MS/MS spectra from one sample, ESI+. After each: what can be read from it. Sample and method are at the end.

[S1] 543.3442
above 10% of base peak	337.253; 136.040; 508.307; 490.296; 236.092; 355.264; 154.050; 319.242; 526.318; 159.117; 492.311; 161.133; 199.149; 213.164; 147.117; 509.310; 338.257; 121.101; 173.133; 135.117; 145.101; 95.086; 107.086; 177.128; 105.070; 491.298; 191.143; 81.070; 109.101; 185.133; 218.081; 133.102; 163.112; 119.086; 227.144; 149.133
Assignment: Losses from the precursor: NH3 to 526.318, H2O + NH3 to 508.307. By mass alone: 173.133 C13H17+, 163.112 C11H15O+, 161.133 C12H17+, 159.117 C12H15+, 154.050 C7H8NO3+, 149.133 C11H17+, 147.117 C11H15+, 145.101 C11H13+, 135.117 C10H15+, 133.102 C10H13+, 121.101 C9H13+, 119.086 C9H11+, 109.101 C8H13+, 107.086 C8H11+, 105.070 C8H9+, 95.086 C7H11+, 81.070 C6H9+. Candidate ion formulas, none certain: C31H47N2O6+ 0.49. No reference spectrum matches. Elutes at 4.7 min.

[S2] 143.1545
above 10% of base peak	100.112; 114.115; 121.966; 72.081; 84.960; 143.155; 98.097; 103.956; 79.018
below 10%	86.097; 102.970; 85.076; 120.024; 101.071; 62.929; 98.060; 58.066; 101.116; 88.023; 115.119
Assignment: Likely formula C8H18N2 ([M+H]+, ion C8H19N2+). Elutes at 4.7 min.
Peaks:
m/z 58.066 C3H8N+ (loss of C5H11N)
m/z 72.081 C4H10N+ (loss of C4H9N)
m/z 85.076 C4H9N2+ (loss of C4H10)
m/z 86.097 C5H12N+ (loss of C3H7N)
m/z 98.097 C6H12N+ (loss of C2H7N)
m/z 100.112 C6H14N+ (loss of C2H5N)
m/z 143.155 precursor

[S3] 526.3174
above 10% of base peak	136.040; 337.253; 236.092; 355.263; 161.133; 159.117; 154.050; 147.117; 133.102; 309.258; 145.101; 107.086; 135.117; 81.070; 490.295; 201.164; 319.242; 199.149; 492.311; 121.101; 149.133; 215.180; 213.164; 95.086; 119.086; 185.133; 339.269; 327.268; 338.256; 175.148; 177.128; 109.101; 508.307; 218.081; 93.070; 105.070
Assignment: Ion formula probably C31H44NO6+. This scan alone may not settle the call. Elutes at 4.7 min.
Peaks:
m/z 81.070 C6H9+
m/z 93.070 C7H9+
m/z 95.086 C7H11+
m/z 105.070 C8H9+
m/z 107.086 C8H11+
m/z 109.101 C8H13+
m/z 119.086 C9H11+
m/z 121.101 C9H13+
m/z 133.102 C10H13+
m/z 135.117 C10H15+
m/z 136.040 C7H6NO2+
m/z 145.101 C11H13+
m/z 147.117 C11H15+
m/z 149.133 C11H17+
m/z 154.050 C7H8NO3+
m/z 159.117 C12H15+
m/z 161.133 C12H17+
m/z 175.148 C13H19+
m/z 177.128 C12H17O+
m/z 185.133 C14H17+
m/z 199.149 C15H19+
m/z 201.164 C15H21+
m/z 213.164 C16H21+
m/z 215.180 C16H23+
m/z 218.081 C12H12NO3+
m/z 236.092 C12H14NO4+
m/z 309.258 C23H33+
m/z 319.242 C24H31+
m/z 327.268 C23H35O+ (loss of C8H9NO5)
m/z 337.253 C24H33O+ (loss of C7H11NO5)
m/z 339.269 C24H35O+ (loss of C7H9NO5)
m/z 355.263 C24H35O2+ (loss of C7H9NO4)
m/z 490.295 C31H40NO4+ (loss of 2 H2O)
m/z 508.307 C31H42NO5+ (loss of H2O)

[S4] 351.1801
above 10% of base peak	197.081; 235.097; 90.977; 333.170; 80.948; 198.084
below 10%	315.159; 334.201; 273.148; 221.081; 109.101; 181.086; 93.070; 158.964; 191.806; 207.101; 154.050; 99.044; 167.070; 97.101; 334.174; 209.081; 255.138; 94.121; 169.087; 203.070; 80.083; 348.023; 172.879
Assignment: Ion formula probably C19H27O6+. Elutes at 4.7 min.
Peaks:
m/z 93.070 C7H9+
m/z 97.101 C7H13+
m/z 99.044 C5H7O2+
m/z 109.101 C8H13+
m/z 167.070 C9H11O3+ (loss of C10H16O3)
m/z 169.087 C9H13O3+ (loss of C10H14O3)
m/z 181.086 C10H13O3+ (loss of C9H14O3)
m/z 197.081 C10H13O4+ (loss of C9H14O2)
m/z 203.070 C12H11O3+ (loss of C7H16O3)
m/z 207.101 C12H15O3+ (loss of C7H12O3)
m/z 209.081 C11H13O4+ (loss of C8H14O2)
m/z 221.081 C12H13O4+ (loss of C7H14O2)
m/z 235.097 C13H15O4+ (loss of C6H12O2)
m/z 255.138 C17H19O2+ (loss of C2H8O4)
m/z 273.148 C17H21O3+ (loss of C2H6O3)
m/z 315.159 C19H23O4+ (loss of 2 H2O)
m/z 333.170 C19H25O5+ (loss of H2O)

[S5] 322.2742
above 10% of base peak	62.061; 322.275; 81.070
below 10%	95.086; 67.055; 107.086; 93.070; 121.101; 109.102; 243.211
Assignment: A weak lead: NAE 18:3, C20H35NO2, [M+H]+. Elutes at 4.7 min.
Peaks:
m/z 62.061 C2H8NO+
m/z 67.055 C5H7+
m/z 81.070 C6H9+
m/z 93.070 C7H9+
m/z 95.086 C7H11+
m/z 107.086 C8H11+
m/z 109.102 C8H13+
m/z 121.101 C9H13+
m/z 243.211 C18H27+ (loss of C2H9NO2)
m/z 322.275 precursor

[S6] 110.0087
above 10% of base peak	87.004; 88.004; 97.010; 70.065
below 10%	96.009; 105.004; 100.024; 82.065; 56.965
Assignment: Reads as magnesium adduct ion (MgC3H4NO2+). Elutes at 4.9 min.

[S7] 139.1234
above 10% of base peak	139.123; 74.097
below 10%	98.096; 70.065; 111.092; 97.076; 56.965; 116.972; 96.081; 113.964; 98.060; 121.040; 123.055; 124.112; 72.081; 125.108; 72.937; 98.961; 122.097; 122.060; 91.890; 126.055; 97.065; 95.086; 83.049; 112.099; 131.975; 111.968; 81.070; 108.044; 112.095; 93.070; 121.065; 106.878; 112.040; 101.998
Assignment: Ion formula probably C8H15N2+. This scan alone may not settle the call. Elutes at 4.9 min.
Peaks:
m/z 70.065 C4H8N+ (loss of C4H7N)
m/z 72.081 C4H10N+ (loss of C4H5N)
m/z 74.097 C4H12N+ (loss of C4H3N)
m/z 81.070 C6H9+ (loss of C2H6N2)
m/z 93.070 C7H9+ (loss of CH6N2)
m/z 95.086 C7H11+ (loss of CH4N2)
m/z 96.081 C6H10N+ (loss of C2H5N)
m/z 97.076 C5H9N2+ (loss of C3H6)
m/z 98.096 C6H12N+ (loss of C2H3N)
m/z 111.092 C6H11N2+ (loss of C2H4)
m/z 122.097 C8H12N+ (loss of NH3)
m/z 125.108 C7H13N2+ (loss of CH2)
m/z 139.123 precursor

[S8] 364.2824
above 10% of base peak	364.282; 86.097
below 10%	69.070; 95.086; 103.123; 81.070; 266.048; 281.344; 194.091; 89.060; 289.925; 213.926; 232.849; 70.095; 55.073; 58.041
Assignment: A weak lead: NAE 18:1;O, C20H39NO3, [M+Na]+. Another ion of the same compound would help confirm this. Elutes at 4.9 min.
Peaks:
m/z 69.070 C5H9+
m/z 81.070 C6H9+
m/z 86.097 C5H12N+
m/z 95.086 C7H11+
m/z 364.282 precursor

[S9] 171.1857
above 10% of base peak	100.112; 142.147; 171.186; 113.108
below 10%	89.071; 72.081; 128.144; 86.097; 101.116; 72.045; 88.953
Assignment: Likely formula C10H22N2 ([M+H]+, ion C10H23N2+). Elutes at 4.9 min.
Peaks:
m/z 72.081 C4H10N+ (loss of C6H13N)
m/z 86.097 C5H12N+ (loss of C5H11N)
m/z 100.112 C6H14N+ (loss of C4H9N)
m/z 113.108 C6H13N2+ (loss of C4H10)
m/z 128.144 C8H18N+ (loss of C2H5N)
m/z 171.186 precursor
Structure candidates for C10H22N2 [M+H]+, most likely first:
N,N,N',N'-tetraethylethene-1,2-diamine, CCN(C=CN(CC)CC)CC: 0.17
something else: 0.83

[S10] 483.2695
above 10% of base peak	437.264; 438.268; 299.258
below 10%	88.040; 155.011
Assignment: Losses from the precursor: CH2O2 to 437.264. By mass alone: 88.040 C3H6NO2+. No formula scored well. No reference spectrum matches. Elutes at 4.9 min.

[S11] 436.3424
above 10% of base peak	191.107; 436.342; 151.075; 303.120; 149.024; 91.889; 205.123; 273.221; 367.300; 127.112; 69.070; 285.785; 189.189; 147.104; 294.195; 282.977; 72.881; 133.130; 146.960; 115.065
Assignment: Ion formula probably C26H46NO4+. Elutes at 5.0 min.
Peaks:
m/z 69.070 C5H9+
m/z 127.112 C8H15O+
m/z 147.104 C10H13N+•
m/z 149.024 C8H5O3+
m/z 151.075 C9H11O2+
m/z 191.107 C12H15O2+
m/z 205.123 C13H17O2+
m/z 436.342 precursor

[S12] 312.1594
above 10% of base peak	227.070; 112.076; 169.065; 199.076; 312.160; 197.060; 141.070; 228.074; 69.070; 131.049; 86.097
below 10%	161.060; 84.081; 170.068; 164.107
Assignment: Likely Piperettine, O=C(C=CC=CC=Cc1ccc2c(c1)OCO2)N1CCCCC1 (C19H21NO3, [M+H]+). Likely class: Benzodioxoles. Elutes at 5.0 min.
Peaks:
m/z 69.070 C5H9+
m/z 84.081 C5H10N+ tetrahydropyridinium (piperidine type)
m/z 86.097 C5H12N+ (piece *N1CCCCC1)
m/z 112.076 C6H10NO+ (piece *C(=O)N1CCCCC1)
m/z 131.049 C9H7O+ (loss of C10H15NO2)
m/z 141.070 C11H9+ (loss of C8H13NO3)
m/z 161.060 C10H9O2+ (loss of C9H13NO)
m/z 164.107 C10H14NO+ (piece *C=CC=CC(=O)N1CCCCC1)
m/z 169.065 C12H9O+ (loss of C7H13NO2)
m/z 197.060 C13H9O2+ (loss of C6H13NO)
m/z 199.076 C13H11O2+ (piece *C=CC=CC=Cc1ccc2c(c1)OCO2)
m/z 227.070 C14H11O3+ (piece *C(=O)C=CC=CC=Cc1ccc2c(c1)OCO2)
m/z 312.160 precursor
Structure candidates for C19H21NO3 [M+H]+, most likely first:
Piperettine, O=C(C=CC=CC=Cc1ccc2c(c1)OCO2)N1CCCCC1: 0.72
something else: 0.28

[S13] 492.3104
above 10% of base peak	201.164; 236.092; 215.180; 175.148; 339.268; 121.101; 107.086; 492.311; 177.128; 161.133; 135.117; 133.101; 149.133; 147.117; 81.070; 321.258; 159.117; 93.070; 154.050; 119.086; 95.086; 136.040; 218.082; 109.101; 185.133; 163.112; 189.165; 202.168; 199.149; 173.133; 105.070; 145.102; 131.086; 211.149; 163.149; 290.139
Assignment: Likely formula C31H45NO6 ([M+H-2H2O]+, ion C31H42NO4+). Likely class: Steroids and steroid derivatives. Elutes at 5.0 min.
Peaks:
m/z 81.070 C6H9+
m/z 93.070 C7H9+
m/z 95.086 C7H11+
m/z 105.070 C8H9+
m/z 107.086 C8H11+
m/z 109.101 C8H13+
m/z 119.086 C9H11+
m/z 121.101 C9H13+
m/z 131.086 C10H11+
m/z 133.101 C10H13+
m/z 135.117 C10H15+
m/z 136.040 C7H6NO2+
m/z 145.102 C11H13+
m/z 147.117 C11H15+
m/z 149.133 C11H17+
m/z 154.050 C7H8NO3+
m/z 159.117 C12H15+
m/z 161.133 C12H17+
m/z 163.112 C11H15O+
m/z 163.149 C12H19+
m/z 173.133 C13H17+
m/z 175.148 C13H19+
m/z 177.128 C12H17O+
m/z 185.133 C14H17+
m/z 189.165 C14H21+
m/z 199.149 C15H19+
m/z 201.164 C15H21+
m/z 211.149 C16H19+
m/z 215.180 C16H23+
m/z 218.082 C12H12NO3+
m/z 236.092 C12H14NO4+
m/z 290.139 C16H20NO4+
m/z 321.258 C24H33+ (loss of C7H9NO4)
m/z 339.268 C24H35O+ (loss of C7H7NO3)
m/z 492.311 precursor
Structure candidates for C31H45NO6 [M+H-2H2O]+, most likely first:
CC(CCC(=O)Nc1ccc(O)c(C(=O)O)c1)C1CCC2C3CCC4CC(O)CCC4(C)C3CC(O)C12C (in silico): 0.12
CC(CCC(=O)Nc1ccc(O)c(C(=O)O)c1)C1CCC2C3C(O)CC4CC(O)CCC4(C)C3CCC12C: 0.05
something else: 0.83

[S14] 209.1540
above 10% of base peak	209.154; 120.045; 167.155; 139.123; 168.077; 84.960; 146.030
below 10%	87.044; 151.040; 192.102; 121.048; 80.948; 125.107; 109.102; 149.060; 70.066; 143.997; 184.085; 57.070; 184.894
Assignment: Ion formula probably C13H21O2+. This scan alone may not settle the call. Some main peaks are unassigned, so the spectrum may be mixed. Elutes at 5.0 min.

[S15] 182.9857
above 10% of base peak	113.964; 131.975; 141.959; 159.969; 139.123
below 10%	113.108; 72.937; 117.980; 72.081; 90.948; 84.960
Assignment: Likely inorganic or metal-containing ion. Elutes at 5.0 min.

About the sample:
Organism: Homo sapiens
Acquired on: Q Exactive
Preparation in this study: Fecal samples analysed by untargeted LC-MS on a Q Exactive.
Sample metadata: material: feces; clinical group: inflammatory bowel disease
Dataset: IBD Stool Samples Metabolomics
Keywords: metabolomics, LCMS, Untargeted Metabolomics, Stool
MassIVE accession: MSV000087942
